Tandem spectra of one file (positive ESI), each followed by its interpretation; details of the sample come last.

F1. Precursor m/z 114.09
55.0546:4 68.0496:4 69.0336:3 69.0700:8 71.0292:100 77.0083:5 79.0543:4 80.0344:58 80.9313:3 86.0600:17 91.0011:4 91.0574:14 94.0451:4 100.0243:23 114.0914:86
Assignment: Small ions: 86.0600 C4H8NO+, 69.0700 C5H9+. It comes off at 1967 s.

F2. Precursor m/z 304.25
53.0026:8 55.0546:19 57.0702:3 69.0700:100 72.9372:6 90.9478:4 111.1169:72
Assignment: Small ions: 111.1169 C8H15+, 69.0700 C5H9+, 55.0546 C4H7+. It comes off at 1967 s.

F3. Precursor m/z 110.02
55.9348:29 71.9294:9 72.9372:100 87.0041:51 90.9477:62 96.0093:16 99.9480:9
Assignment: Reads as inorganic or metal-containing ion. Estimated probability 0.80. It comes off at 1968 s.

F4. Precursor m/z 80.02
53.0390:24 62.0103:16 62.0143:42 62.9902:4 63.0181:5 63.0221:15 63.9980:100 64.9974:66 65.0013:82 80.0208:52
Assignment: No annotation. It comes off at 1969 s.

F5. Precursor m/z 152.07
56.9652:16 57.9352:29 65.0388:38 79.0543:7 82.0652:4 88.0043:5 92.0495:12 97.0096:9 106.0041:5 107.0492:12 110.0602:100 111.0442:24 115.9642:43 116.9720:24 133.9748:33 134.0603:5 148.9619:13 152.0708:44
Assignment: Small ions: 111.0442 C6H7O2+, 110.0602 C6H8NO+, 107.0492 C7H7O+, 92.0495 C6H6N+, 79.0543 C6H7+, 65.0388 C5H5+. It comes off at 1969 s.

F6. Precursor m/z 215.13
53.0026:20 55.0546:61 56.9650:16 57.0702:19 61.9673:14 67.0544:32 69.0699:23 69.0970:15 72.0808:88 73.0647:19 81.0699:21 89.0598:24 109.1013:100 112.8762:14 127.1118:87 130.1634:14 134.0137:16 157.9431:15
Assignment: Small ions: 109.1013 C8H13+, 81.0699 C6H9+, 72.0808 C4H10N+, 69.0699 C5H9+, 67.0544 C5H7+, 57.0702 C4H9+, 55.0546 C4H7+. It comes off at 1969 s.

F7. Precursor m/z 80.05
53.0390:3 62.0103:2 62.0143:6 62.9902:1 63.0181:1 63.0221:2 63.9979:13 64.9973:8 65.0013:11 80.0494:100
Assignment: Small ions: 53.0390 C4H5+. It comes off at 1970 s.

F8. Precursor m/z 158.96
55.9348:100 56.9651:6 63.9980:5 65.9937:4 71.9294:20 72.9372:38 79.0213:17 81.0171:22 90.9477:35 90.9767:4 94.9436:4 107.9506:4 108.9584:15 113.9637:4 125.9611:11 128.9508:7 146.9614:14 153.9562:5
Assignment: Reads as inorganic or metal-containing ion. Estimated probability 0.80. It comes off at 1971 s.

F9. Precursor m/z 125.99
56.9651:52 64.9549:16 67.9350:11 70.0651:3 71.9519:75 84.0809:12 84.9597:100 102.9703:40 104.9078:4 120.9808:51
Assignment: Reads as inorganic or metal-containing ion. Estimated probability 0.80. It comes off at 1973 s.

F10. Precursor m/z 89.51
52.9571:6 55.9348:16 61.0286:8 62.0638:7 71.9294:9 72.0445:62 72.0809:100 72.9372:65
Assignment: Unknown. It comes off at 1974 s.

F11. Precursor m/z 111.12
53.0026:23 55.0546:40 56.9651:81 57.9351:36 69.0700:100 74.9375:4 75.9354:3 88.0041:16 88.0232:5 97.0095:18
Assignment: Not annotated. It comes off at 1974 s.

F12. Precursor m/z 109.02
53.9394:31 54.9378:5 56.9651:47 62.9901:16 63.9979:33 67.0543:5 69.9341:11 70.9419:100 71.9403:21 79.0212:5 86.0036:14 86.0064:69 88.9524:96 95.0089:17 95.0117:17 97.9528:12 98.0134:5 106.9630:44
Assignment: Reads as inorganic or metal-containing ion. Estimated probability 0.80. It comes off at 1975 s.

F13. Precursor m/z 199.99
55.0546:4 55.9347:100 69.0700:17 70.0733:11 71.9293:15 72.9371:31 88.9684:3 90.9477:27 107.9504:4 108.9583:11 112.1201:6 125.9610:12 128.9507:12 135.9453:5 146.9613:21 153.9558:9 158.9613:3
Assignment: Reads as inorganic or metal-containing ion. Estimated probability 0.80. It comes off at 1976 s.

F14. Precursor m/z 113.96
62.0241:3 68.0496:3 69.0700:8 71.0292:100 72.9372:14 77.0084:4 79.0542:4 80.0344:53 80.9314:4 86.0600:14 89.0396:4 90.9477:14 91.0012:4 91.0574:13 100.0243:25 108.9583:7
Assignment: No confident match or formula. It comes off at 1977 s.

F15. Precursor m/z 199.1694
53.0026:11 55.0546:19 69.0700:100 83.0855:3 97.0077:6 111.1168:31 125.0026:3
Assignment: Small ions: 111.1168 C8H15+, 69.0700 C5H9+, 55.0546 C4H7+. It comes off at 1977 s.

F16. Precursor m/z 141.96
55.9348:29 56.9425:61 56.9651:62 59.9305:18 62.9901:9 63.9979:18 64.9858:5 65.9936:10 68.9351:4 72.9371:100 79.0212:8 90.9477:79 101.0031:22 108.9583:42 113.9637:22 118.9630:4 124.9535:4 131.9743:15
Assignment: Reads as inorganic or metal-containing ion. Estimated probability 0.80. It comes off at 1978 s.

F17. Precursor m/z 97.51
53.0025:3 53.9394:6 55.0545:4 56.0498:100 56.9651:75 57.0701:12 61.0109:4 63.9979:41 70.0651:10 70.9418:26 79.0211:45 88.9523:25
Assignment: No annotation. It comes off at 1979 s.

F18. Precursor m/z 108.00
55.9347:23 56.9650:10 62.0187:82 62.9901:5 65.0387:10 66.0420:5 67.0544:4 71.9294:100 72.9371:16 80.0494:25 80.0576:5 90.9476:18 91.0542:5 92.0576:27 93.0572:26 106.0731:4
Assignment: Not annotated. It comes off at 1979 s.

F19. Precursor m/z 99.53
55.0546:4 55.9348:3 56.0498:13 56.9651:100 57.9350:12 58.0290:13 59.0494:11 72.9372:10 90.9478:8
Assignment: Unassigned. It comes off at 1980 s.

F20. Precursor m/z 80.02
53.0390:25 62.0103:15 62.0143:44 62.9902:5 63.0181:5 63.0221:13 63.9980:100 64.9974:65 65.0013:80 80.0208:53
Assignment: Unassigned. It comes off at 1980 s.

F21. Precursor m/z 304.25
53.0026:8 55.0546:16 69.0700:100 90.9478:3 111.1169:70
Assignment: Small ions: 111.1169 C8H15+, 69.0700 C5H9+, 55.0546 C4H7+. It comes off at 1980 s.

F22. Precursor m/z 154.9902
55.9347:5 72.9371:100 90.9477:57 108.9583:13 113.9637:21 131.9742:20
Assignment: Reads as inorganic or metal-containing ion. Estimated probability 0.80. It comes off at 1981 s.

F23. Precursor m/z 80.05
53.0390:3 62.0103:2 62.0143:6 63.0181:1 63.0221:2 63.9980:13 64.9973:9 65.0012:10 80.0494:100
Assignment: Small ions: 53.0390 C4H5+. It comes off at 1982 s.

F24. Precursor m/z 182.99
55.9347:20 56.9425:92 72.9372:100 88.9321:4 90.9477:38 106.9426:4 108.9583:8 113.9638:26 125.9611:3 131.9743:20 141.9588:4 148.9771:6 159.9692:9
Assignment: Reads as inorganic or metal-containing ion. Estimated probability 0.80. It comes off at 1983 s.

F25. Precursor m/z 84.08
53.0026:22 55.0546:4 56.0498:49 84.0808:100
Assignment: Small ions: 56.0498 C3H6N+, 55.0546 C4H7+. It comes off at 1984 s.

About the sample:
Instrument: Q Exactive
This injection: material: metabolite standard mixture 3 (sugars, organic acids, phosphates, nucleotides); run type: standard; method: MS/MS fragmentation, positive mode
Data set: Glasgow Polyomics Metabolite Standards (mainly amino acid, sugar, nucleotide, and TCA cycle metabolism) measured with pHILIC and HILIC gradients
Keywords: Metabolite Standards, Reference Compounds, Amino acids, Sugars, TCA cycle intermediates, pHILIC
